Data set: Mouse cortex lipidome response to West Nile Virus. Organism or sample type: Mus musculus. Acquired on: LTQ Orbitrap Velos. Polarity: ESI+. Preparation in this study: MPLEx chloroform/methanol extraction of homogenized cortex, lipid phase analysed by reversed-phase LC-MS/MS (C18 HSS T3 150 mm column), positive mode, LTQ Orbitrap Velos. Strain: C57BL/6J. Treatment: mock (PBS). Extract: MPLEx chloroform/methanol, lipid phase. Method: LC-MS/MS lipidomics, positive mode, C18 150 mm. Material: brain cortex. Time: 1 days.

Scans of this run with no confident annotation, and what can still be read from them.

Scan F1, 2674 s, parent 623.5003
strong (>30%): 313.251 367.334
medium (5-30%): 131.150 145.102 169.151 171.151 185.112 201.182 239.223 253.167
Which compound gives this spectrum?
Tentative composition C41H67O4+.

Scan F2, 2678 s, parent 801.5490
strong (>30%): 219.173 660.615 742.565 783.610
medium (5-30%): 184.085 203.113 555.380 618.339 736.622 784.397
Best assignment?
Tentatively Irganox 3114, CC(C)(C)c1cc(Cn2c(=O)n(Cc3cc(C(C)(C)C)c(O)c(C(C)(C)C)c3)c(=O)n(Cc3cc(C(C)(C)C)c(O)c(C(C)(C)C)c3)c2=O)cc(C(C)(C)C)c1O (C48H69N3O6, [M+NH4]+). Some main peaks are unassigned, so the spectrum may be mixed.

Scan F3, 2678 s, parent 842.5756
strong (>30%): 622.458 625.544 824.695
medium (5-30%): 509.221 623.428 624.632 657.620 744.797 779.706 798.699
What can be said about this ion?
Tentative composition C50H76N5O6+. This ion alone may not settle the call.

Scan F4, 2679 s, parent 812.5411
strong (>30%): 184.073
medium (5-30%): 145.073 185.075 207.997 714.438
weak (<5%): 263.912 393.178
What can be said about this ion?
Tentatively the lipid PC 36:5;O2 (C44H78NO10P, [M+H]+). This scan alone may not settle the call.
Fragment ions: m/z 184.073 C5H15NO4P+

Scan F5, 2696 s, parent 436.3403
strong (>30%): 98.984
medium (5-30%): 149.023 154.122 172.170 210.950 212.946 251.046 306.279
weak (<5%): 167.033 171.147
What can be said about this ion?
Tentative composition C26H46NO4+. This scan alone may not settle the call. Some main peaks are unassigned, so the spectrum may be mixed.

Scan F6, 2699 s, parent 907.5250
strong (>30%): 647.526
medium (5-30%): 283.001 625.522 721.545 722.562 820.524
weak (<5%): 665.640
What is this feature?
Likely formula C47H81O13P ([M+Na]+, ion C47H81NaO13P+). This scan alone may not settle the call.
Fragment ions: m/z 722.562 C43H79O6P+•

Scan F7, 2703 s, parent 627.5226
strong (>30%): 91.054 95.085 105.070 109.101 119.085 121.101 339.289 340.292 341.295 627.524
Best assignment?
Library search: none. Formula: undetermined. Small ions: 121.101 C9H13+, 119.085 C9H11+, 109.101 C8H13+, 105.070 C8H9+, 95.085 C7H11+, 91.054 C7H7+. Possible markers: 91.054 (benzyl or tropylium).

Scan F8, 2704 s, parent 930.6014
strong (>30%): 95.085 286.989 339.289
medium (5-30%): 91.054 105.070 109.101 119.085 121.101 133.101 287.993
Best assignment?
Tentatively the lipid PI 40:5 (C49H85O13P, [M+NH4]+).
Fragment ions: m/z 339.289 C21H39O3+; m/z 133.101 C10H13+; m/z 121.101 C9H13+; m/z 119.085 C9H11+; m/z 109.101 C8H13+; m/z 105.070 C8H9+; m/z 95.085 C7H11+; m/z 91.054 C7H7+

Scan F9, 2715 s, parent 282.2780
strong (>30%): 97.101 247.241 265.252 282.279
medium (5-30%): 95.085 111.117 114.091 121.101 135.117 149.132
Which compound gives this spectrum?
Tentatively the lipid FA 18:1 amide (C18H35NO, [M+H]+).
Fragment ions: m/z 282.279 C18H36NO+ (precursor); m/z 265.252 C18H33O+; m/z 247.241 C18H31+; m/z 149.132 C11H17+; m/z 135.117 C10H15+; m/z 121.101 C9H13+; m/z 114.091 C6H12NO+; m/z 111.117 C8H15+; m/z 97.101 C7H13+; m/z 95.085 C7H11+

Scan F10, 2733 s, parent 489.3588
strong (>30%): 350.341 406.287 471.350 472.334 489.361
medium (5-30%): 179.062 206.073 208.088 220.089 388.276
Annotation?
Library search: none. Candidate ion formulas, none certain: C30H50ClN2O+, score 0.13. Precursor loses NH3 to 472.334, H2O to 471.350.

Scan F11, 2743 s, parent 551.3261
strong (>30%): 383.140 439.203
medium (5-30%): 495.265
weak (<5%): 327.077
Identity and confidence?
Tentatively bis(2,4-ditert-butylphenyl) phenyl phosphate, CC(C)(C)c1ccc(OP(=O)(Oc2ccccc2)Oc2ccc(C(C)(C)C)cc2C(C)(C)C)c(C(C)(C)C)c1 (C34H47O4P, [M+H]+).
Fragment ions: m/z 495.265 C30H40O4P+; m/z 439.203 C26H32O4P+; m/z 383.140 C22H24O4P+
Candidates for C34H47O4P [M+H]+, with the chance of each: bis(2,4-ditert-butylphenyl) phenyl phosphate, CC(C)(C)c1ccc(OP(=O)(Oc2ccccc2)Oc2ccc(C(C)(C)C)cc2C(C)(C)C)c(C(C)(C)C)c1, p=55%; other, p=45%

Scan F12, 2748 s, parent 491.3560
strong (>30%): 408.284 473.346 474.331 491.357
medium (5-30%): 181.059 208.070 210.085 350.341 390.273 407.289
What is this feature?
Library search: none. Candidate ion formulas, none certain: C25H48N4NaO4+, score 0.25. Precursor loses NH3 to 474.331, H2O to 473.346.

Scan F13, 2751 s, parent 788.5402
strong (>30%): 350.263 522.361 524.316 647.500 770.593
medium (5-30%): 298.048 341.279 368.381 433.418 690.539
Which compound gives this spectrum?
Probably PS 36:2, C42H78NO10P, as [M+H]+.

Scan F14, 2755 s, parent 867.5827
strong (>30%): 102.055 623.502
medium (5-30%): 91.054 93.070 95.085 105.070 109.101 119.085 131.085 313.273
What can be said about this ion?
Probably PS 41:6, C47H80NO10P, as [M+NH4]+.
Fragment ions: m/z 313.273 C19H37O3+; m/z 131.085 C10H11+; m/z 119.085 C9H11+; m/z 109.101 C8H13+; m/z 105.070 C8H9+; m/z 102.055 C4H8NO2+; m/z 95.085 C7H11+; m/z 93.070 C7H9+; m/z 91.054 C7H7+

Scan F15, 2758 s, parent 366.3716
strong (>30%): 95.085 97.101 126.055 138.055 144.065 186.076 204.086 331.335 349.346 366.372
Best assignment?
The ion is C24H48NO+.
Fragment ions: m/z 366.372 C24H48NO+ (precursor); m/z 349.346 C24H45O+; m/z 331.335 C24H43+; m/z 97.101 C7H13+; m/z 95.085 C7H11+
